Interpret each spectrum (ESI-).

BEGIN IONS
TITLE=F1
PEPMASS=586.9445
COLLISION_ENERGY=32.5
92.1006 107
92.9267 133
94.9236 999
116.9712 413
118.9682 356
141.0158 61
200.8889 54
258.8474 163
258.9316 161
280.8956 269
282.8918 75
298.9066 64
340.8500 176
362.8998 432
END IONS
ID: Reads as inorganic or metal-containing ion. Retention 0.3 min.

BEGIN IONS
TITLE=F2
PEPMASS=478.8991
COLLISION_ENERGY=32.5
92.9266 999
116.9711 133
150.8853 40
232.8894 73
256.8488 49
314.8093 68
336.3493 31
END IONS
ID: Reads as inorganic or metal-containing ion. Retention 0.3 min.

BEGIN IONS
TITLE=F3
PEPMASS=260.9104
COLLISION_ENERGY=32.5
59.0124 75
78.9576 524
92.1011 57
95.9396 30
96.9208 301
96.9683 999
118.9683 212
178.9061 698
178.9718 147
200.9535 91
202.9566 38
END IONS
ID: Reads as inorganic or metal-containing ion. The spectrum may be mixed. Retention 0.3 min.

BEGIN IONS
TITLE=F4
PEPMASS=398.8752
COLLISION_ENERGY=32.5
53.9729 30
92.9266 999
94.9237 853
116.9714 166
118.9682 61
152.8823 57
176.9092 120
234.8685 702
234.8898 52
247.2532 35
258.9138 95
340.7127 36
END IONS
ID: Reads as inorganic or metal-containing ion. The spectrum may be mixed. Retention 0.3 min.

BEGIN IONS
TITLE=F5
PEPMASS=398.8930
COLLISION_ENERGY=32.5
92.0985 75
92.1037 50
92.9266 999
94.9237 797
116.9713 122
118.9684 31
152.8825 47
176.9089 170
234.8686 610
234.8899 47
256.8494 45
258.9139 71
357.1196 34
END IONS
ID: Reads as inorganic or metal-containing ion. The spectrum may be mixed. Retention 0.3 min.

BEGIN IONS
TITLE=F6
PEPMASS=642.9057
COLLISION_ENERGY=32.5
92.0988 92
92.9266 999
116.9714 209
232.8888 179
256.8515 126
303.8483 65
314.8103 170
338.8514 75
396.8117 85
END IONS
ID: Reads as inorganic or metal-containing ion. Retention 0.3 min.

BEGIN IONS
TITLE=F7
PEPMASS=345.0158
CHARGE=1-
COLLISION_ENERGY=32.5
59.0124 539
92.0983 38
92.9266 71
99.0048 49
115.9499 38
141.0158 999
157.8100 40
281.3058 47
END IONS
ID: Reads as salt cluster ion (C8H13O9Na4-). Retention 0.3 min.

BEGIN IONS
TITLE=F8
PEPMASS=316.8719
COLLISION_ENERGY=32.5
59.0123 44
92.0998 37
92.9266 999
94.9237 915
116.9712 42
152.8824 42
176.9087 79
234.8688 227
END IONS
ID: Reads as inorganic or metal-containing ion. The spectrum may be mixed. Retention 0.3 min.

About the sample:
Organism or sample type: Homo sapiens
Acquired on: Thermo Q Exactive Orbitrap
Extract: methanol
Method: negative ion mode, C18 reversed phase
Material: melanoma cells
Strain: A375
This injection: chromatography: Reversed phase; Phenomenex Kinetex C18 (30 x 2.1mm,1.7 um)
Data set: Ranolazine induced metabolic rewiring improves melanoma responses to targeted therapy and immunotherapy - lipidomics
